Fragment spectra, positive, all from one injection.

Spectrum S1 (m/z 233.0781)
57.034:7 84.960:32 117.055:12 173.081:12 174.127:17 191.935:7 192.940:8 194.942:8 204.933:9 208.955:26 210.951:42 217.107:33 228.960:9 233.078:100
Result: Ion formula probably C11H14NaO4+. The call may need more than this one scan. Elutes at 1.6 min.

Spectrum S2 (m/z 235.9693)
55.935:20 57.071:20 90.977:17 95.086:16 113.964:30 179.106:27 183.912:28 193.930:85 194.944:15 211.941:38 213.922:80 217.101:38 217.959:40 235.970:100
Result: Neutral losses: H2O to 217.959. Formula: undetermined. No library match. Elutes at 1.6 min.

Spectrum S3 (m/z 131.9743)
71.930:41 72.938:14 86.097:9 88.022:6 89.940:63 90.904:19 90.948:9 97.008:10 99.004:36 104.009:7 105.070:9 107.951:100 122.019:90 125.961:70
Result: Likely inorganic or metal-containing ion. Confidence 0.80. Elutes at 1.6 min.

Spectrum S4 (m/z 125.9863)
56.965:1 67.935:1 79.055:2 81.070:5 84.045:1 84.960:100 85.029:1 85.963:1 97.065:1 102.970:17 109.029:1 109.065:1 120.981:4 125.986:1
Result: Reads as calcium adduct ion (CaC3H4NO2+). Confidence 0.65. Elutes at 1.6 min.

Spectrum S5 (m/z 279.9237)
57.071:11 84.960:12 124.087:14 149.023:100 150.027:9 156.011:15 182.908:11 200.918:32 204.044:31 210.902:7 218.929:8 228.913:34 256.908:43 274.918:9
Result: By mass alone: 57.071 C4H9+. Formula: undetermined. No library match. Elutes at 1.6 min.

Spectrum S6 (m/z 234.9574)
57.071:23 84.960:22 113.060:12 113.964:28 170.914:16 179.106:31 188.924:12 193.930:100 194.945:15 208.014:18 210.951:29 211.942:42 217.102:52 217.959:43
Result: Formula: undetermined. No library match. Elutes at 1.6 min.

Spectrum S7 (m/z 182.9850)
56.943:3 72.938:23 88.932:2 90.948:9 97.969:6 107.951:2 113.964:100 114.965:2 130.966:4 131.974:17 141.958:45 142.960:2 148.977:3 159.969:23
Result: Likely inorganic or metal-containing ion. Confidence 0.80. Elutes at 1.6 min.

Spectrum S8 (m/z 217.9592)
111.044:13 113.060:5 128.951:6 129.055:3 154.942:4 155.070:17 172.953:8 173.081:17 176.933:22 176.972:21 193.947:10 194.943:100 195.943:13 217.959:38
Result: Likely inorganic or metal-containing ion. Confidence 0.80. Elutes at 1.7 min.

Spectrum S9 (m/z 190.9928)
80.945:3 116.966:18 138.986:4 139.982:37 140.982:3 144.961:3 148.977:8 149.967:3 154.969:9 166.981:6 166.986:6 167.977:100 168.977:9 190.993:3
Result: Likely inorganic or metal-containing ion. Confidence 0.80. Elutes at 1.7 min.

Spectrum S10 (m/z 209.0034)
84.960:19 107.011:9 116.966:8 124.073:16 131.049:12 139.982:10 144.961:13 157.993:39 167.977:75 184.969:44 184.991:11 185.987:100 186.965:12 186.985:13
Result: Likely inorganic or metal-containing ion. Confidence 0.80. Elutes at 1.7 min.

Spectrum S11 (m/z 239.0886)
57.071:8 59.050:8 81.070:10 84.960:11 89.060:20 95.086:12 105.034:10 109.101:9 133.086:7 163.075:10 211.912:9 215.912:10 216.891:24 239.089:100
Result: By mass alone: 133.086 C6H13O3+, 109.101 C8H13+, 95.086 C7H11+, 89.060 C4H9O2+, 81.070 C6H9+, 59.050 C3H7O+, 57.071 C4H9+. Possible markers: 133.086 (polyethylene glycol unit), 89.060 (polyethylene glycol unit). Formula: undetermined. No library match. Elutes at 1.7 min.

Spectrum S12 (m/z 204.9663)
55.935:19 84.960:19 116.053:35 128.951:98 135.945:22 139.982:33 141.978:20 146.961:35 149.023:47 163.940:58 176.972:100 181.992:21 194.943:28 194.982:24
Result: Likely inorganic or metal-containing ion. Confidence 0.80. Elutes at 1.7 min.

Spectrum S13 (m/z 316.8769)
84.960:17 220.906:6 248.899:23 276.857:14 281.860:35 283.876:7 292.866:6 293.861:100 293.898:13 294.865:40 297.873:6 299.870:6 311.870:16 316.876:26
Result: Likely inorganic or metal-containing ion. Confidence 0.80. Elutes at 1.7 min.

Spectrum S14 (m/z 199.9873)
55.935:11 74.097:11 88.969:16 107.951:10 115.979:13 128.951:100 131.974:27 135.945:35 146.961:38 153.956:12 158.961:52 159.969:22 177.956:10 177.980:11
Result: Likely inorganic or metal-containing ion. Confidence 0.80. Elutes at 1.8 min.

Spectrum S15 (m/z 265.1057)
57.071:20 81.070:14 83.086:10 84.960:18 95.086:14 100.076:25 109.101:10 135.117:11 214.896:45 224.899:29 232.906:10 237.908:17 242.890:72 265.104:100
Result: Likely formula C12H18O5 ([M+Na]+, ion C12H18NaO5+). Elutes at 1.8 min.

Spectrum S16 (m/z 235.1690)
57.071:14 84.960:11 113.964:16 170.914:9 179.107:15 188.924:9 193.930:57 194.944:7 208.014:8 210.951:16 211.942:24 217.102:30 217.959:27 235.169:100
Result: Ion formula probably C15H23O2+. A better scan would help confirm this. Much of the strong signal is not assigned to this ion. Elutes at 1.8 min.

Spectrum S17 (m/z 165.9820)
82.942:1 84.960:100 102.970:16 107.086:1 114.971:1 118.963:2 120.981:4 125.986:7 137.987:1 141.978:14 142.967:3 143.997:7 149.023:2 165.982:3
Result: Likely inorganic or metal-containing ion. Confidence 0.80. Elutes at 1.8 min.

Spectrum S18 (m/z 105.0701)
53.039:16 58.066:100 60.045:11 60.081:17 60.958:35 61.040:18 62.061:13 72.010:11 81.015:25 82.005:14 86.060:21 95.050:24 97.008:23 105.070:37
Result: Ion formula probably C8H9+. May be an in-source fragment. Much of the strong signal is not assigned to this ion. Elutes at 1.8 min.

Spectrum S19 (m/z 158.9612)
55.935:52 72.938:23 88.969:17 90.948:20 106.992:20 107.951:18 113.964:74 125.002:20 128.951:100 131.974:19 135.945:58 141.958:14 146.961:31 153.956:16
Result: Likely inorganic or metal-containing ion. Confidence 0.80. Elutes at 1.9 min.

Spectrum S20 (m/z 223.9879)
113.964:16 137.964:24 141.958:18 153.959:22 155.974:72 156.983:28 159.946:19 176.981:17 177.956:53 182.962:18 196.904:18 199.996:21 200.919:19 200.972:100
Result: Likely inorganic or metal-containing ion. Confidence 0.80. Elutes at 1.9 min.

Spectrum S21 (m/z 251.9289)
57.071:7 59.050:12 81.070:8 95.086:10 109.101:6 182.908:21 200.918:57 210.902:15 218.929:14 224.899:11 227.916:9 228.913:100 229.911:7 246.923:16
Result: Likely inorganic or metal-containing ion. Confidence 0.80. Elutes at 1.9 min.

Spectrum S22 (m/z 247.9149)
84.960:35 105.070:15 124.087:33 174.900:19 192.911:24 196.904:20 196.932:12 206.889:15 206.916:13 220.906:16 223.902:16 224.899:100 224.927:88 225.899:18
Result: Likely inorganic or metal-containing ion. Confidence 0.65. Elutes at 1.9 min.

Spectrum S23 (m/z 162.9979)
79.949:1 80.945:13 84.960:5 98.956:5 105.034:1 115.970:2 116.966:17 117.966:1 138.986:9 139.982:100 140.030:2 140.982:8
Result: Likely inorganic or metal-containing ion. Confidence 0.80. Elutes at 1.9 min.

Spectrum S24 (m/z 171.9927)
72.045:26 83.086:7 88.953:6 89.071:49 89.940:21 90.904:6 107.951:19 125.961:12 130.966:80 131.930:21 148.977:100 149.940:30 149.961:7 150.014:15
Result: Likely inorganic or metal-containing ion. Confidence 0.80. Elutes at 1.9 min.

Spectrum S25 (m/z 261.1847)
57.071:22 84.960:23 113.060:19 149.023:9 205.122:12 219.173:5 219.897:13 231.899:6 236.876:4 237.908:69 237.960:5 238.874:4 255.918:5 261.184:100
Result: Ion formula probably C17H25O2+. The call may need more than this one scan. Elutes at 2.0 min.

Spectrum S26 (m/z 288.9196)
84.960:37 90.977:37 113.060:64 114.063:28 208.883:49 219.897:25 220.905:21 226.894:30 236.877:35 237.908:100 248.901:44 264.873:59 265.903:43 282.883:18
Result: Likely inorganic or metal-containing ion. Confidence 0.80. Elutes at 2.0 min.

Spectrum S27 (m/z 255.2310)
57.071:84[C4H9+] 69.070:67[C5H9+] 71.086:45[C5H11+] 81.070:47[C6H9+] 83.086:64[C6H11+] 84.960:52 95.086:53[C7H11+] 97.102:43[C7H13+] 109.101:39[C8H13+] 195.138:100 213.923:75 219.210:45[C16H27+ (2 H2O lost)] 230.909:61 232.928:95
Result: Composition C16H31O2+; not identified further. Confidence 1.00. Elutes at 2.1 min.

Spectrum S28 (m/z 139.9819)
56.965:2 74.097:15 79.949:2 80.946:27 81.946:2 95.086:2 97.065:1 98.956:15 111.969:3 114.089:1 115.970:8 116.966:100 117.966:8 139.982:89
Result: Likely inorganic or metal-containing ion. A better scan would help confirm this. Confidence 0.78. Elutes at 2.1 min.

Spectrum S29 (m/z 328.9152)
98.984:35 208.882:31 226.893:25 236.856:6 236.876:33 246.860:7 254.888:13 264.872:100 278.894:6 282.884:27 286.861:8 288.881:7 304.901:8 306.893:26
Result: Likely inorganic or metal-containing ion. Confidence 0.80. Elutes at 2.1 min.

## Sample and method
Mass spectrometer: Q Exactive
Preparation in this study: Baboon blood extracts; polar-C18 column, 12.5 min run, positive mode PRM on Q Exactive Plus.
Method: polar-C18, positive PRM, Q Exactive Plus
Run type: standard
Project: Massive UTEP BB Pos PRM 04192019
